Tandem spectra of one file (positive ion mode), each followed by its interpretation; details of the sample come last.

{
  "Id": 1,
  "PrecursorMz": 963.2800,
  "peaks": [[317.0664, 999, "C16H13O7+"], [318.0699, 154], [479.1187, 175, "C22H23O12+"], [480.1193, 62], [801.2285, 120], [802.2286, 89], [963.2738, 111, "C44H51O24+ (precursor)"]]
}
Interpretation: [M]+ of C44H51O24; a weak lead is COc1cc(C=CC(=O)OC2C(C)OC(OCC3OC(Oc4cc5c(OC6OC(CO)C(O)C(O)C6O)cc(O)cc5[o+]c4-c4cc(O)c(O)c(OC)c4)C(O)C(O)C3O)C(O)C2O)ccc1O or something close to it. Class: Flavonoids. Retention time: 5.0 min.
Candidates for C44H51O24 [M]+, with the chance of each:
- COc1cc(C=CC(=O)OC2C(C)OC(OCC3OC(Oc4cc5c(OC6OC(CO)C(O)C(O)C6O)cc(O)cc5[o+]c4-c4cc(O)c(O)c(OC)c4)C(O)C(O)C3O)C(O)C2O)ccc1O 33%
- COc1ccc(C=CC(=O)OC2C(C)OC(OCC3OC(Oc4cc5c(OC6OC(CO)C(O)C(O)C6O)cc(O)cc5[o+]c4-c4cc(O)c(O)c(OC)c4)C(O)C(O)C3O)C(O)C2O)cc1O 4%
- COc1cc(C=CC(=O)OC2C(O)C(C)OC(OC3C(CO)OC(Oc4cc5c(OC6OC(CO)C(O)C(O)C6O)cc(O)cc5[o+]c4-c4cc(O)c(O)c(OC)c4)C(O)C3O)C2O)ccc1O 4%
- other 59%

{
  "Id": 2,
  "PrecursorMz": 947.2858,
  "peaks": [[209.0439, 59, "C10H9O5+"], [293.1002, 48, "C15H17O6+"], [317.0656, 41, "C16H13O7+"], [331.0815, 999, "C17H15O7+"], [332.0860, 208], [493.1324, 137, "C23H25O12+"], [494.1313, 64], [785.2290, 198, "C38H41O18+"], [786.2336, 62], [947.2806, 93, "C44H51O23+ (precursor)"]]
}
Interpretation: [M]+ of C44H51O23; a weak lead is Malvidin-3-(p-coumaroyl)-rutinoside-5-glucoside, COc1cc(-c2[o+]c3cc(O)cc(OC4OC(CO)C(O)C(O)C4O)c3cc2OC2OC(COC3OC(C)C(OC(=O)C=Cc4ccc(O)cc4)C(O)C3O)C(O)C(O)C2O)cc(OC)c1O or something close to it. Class: Flavonoids. Retention time: 5.1 min.
Candidates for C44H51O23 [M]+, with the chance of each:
- Malvidin-3-(p-coumaroyl)-rutinoside-5-glucoside, COc1cc(-c2[o+]c3cc(O)cc(OC4OC(CO)C(O)C(O)C4O)c3cc2OC2OC(COC3OC(C)C(OC(=O)C=Cc4ccc(O)cc4)C(O)C3O)C(O)C(O)C2O)cc(OC)c1O 52%
- COc1cc(-c2[o+]c3cc(O)cc(OC4OC(CO)C(O)C(O)C4O)c3cc2OC2OC(COC3OC(C)C(O)C(O)C3O)C(O)C(OC(=O)C=Cc3ccc(O)cc3)C2O)cc(OC)c1O 4%
- other 44%

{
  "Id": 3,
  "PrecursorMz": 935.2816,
  "peaks": [[147.0441, 999, "C9H7O2+"], [148.0477, 91], [193.0497, 361, "C10H9O4+"], [213.0899, 64, "C14H13O2+"], [275.0921, 65, "C15H15O5+"], [293.1022, 696, "C15H17O6+"], [294.1058, 150], [317.0652, 412, "C16H13O7+"], [318.0703, 83], [319.0800, 142, "C16H15O7+"]]
}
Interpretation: Ion formula probably C43H51O23+. Retention time: 5.3 min.

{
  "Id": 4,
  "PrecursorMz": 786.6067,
  "peaks": [[125.0011, 94], [137.0007, 62, "C3H6O4P+"], [184.0735, 999, "C5H15NO4P+"], [185.0804, 109, "C9H13O4+"], [200.9755, 68], [263.2572, 85], [399.0748, 62], [443.9055, 62], [603.4446, 59], [603.5494, 132]]
}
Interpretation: Ion formula probably C44H85NO8P+. A better scan would help confirm this. Retention time: 11.0 min.

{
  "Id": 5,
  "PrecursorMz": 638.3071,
  "peaks": [[165.0525, 94], [222.1119, 999, "C12H16NO3+"], [223.1147, 152], [236.1295, 135, "C13H18NO3+"], [293.1863, 580, "C16H25N2O3+"], [456.2484, 531, "C25H34N3O5+"], [457.2429, 263, "C23H37O9+"], [474.2596, 529, "C25H36N3O6+"], [475.2621, 168], [638.3041, 256, "C34H44N3O9+ (precursor)"]]
}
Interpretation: [M+H]+ of C34H43N3O9; best candidate, uncertain: O=C(CCc1ccc(O)c(O)c1)NCCCCN(CCCNC(=O)CCc1ccc(O)c(O)c1)C(=O)CCc1ccc(O)c(O)c1. Class: Phenols. Retention time: 5.4 min.
Candidates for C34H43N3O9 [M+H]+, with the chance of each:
- O=C(CCc1ccc(O)c(O)c1)NCCCCN(CCCNC(=O)CCc1ccc(O)c(O)c1)C(=O)CCc1ccc(O)c(O)c1 58%
- other 42%

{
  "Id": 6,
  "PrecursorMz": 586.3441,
  "peaks": [[85.0321, 379], [97.0304, 206], [139.1110, 206, "C9H15O+"], [145.0499, 240, "C6H9O4+"], [163.0673, 163], [191.1802, 438, "C14H23+"], [192.1812, 179], [209.1892, 845, "C14H25O+"], [210.1911, 254], [227.2015, 999, "C14H27O2+"]]
}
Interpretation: Ion formula probably C26H52NO13+. Retention time: 6.2 min.

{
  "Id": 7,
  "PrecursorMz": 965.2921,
  "peaks": [[147.0442, 667, "C9H7O2+"], [275.0882, 175], [293.0973, 377, "C22H13O+"], [317.0658, 999, "C16H13O7+"], [318.0722, 302, "C16H14O7+•"], [323.1141, 300, "C16H19O7+"], [331.0819, 161, "C17H15O7+"], [479.1179, 238, "C22H23O12+"], [801.2173, 157, "C38H41O19+"], [963.4029, 184]]
}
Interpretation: Ion formula probably C44H53O24+. Retention time: 5.2 min.

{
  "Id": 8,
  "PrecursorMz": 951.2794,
  "peaks": [[147.0432, 898, "C9H7O2+"], [167.0338, 397, "C8H7O4+"], [209.0449, 675, "C10H9O5+"], [293.1014, 629, "C15H17O6+"], [309.0950, 182, "C15H17O7+"], [317.0658, 681, "C16H13O7+"], [318.0760, 228], [331.0816, 362, "C17H15O7+"], [335.0756, 999, "C16H15O8+"], [336.0831, 237, "C16H16O8+•"]]
}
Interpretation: Ion C43H51O24+, likely [M+H]+ of C43H50O24; structure open. Class: Flavonoids. Retention time: 5.0 min.

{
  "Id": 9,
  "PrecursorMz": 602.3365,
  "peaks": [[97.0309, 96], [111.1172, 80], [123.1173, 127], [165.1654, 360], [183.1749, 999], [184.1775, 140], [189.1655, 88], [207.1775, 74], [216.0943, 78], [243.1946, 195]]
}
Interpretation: Low-mass fragments fit 123.1173 C9H15+, 111.1172 C8H15+. Retention time: 5.6 min.

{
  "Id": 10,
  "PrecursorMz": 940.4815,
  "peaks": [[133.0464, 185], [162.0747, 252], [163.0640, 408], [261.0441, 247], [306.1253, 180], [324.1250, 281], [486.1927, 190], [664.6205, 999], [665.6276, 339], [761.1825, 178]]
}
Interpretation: No confident match or formula. Retention time: 11.4 min.

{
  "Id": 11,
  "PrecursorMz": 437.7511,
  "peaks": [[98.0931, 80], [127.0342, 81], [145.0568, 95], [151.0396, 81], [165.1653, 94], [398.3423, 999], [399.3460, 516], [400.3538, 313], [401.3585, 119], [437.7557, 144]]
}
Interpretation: Unassigned. Retention time: 5.9 min.

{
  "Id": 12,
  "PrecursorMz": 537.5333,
  "peaks": [[167.1095, 56], [174.0167, 59], [185.0614, 87], [281.2958, 199, "C18H37N2+"], [282.2777, 999, "C18H36NO+"], [283.2801, 173], [284.2779, 56], [299.3034, 200, "C18H39N2O+"], [301.3027, 54], [535.3395, 54]]
}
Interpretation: [M+H]+ of C34H68N2O2; a weak lead is N-[2-(hexadecanoylamino)ethyl]hexadecanamide, CCCCCCCCCCCCCCCC(=O)NCCNC(=O)CCCCCCCCCCCCCCC or something close to it. A better scan would help confirm this. Retention time: 12.6 min.
Candidates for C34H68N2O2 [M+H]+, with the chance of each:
- N-[2-(hexadecanoylamino)ethyl]hexadecanamide, CCCCCCCCCCCCCCCC(=O)NCCNC(=O)CCCCCCCCCCCCCCC 70%
- other 30%

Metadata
Organism: Solanum tuberosum
Instrument: maXis Impact
Flesh color: Purple
Method: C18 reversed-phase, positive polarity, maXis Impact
Treatment: Chips
Material: potato tuber
Strain: All Blue
Project: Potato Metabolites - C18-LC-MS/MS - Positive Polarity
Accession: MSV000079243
